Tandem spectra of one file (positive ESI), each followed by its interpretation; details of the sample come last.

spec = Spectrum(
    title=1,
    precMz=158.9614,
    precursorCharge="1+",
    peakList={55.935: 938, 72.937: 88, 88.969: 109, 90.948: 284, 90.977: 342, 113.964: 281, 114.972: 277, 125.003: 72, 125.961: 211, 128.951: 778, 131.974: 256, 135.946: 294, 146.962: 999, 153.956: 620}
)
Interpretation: Likely inorganic or metal-containing ion. Eluted at 9.8 min.

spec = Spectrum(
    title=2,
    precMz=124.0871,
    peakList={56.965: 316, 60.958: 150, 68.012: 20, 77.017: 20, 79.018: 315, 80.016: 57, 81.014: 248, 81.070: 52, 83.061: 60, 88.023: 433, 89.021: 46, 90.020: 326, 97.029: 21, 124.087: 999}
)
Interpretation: Tentative composition C6H10N3+. A better scan would help confirm this. Some main peaks are unassigned, so the spectrum may be mixed. Eluted at 9.8 min.

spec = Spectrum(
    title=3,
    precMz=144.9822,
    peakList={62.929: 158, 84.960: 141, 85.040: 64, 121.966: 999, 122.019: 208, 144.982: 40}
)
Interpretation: Likely inorganic or metal-containing ion. Eluted at 9.8 min.

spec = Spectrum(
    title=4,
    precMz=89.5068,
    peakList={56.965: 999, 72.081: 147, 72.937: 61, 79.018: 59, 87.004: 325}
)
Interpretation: Unknown. Eluted at 9.8 min.

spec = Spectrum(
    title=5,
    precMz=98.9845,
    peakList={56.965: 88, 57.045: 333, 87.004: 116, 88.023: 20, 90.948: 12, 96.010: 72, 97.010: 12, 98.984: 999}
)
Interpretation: Tentative composition C2H4KO2+. The call may need more than this one scan. Eluted at 9.8 min.

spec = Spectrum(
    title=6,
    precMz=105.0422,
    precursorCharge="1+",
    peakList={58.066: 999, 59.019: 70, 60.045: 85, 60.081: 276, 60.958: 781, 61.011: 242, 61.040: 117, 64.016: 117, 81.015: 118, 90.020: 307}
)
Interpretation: No annotation. Eluted at 9.8 min.

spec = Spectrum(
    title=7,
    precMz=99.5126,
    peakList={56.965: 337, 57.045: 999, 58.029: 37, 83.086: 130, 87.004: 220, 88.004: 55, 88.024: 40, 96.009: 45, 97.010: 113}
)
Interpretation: Not annotated. Eluted at 9.8 min.

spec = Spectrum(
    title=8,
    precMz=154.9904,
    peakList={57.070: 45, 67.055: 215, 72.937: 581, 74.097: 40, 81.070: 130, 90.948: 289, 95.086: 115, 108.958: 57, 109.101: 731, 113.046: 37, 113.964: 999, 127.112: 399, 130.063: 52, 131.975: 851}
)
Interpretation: Likely inorganic or metal-containing ion. Eluted at 9.8 min.

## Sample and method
Method: positive mode, data-dependent MS2, Q Exactive
Run type: pooled QC
Title: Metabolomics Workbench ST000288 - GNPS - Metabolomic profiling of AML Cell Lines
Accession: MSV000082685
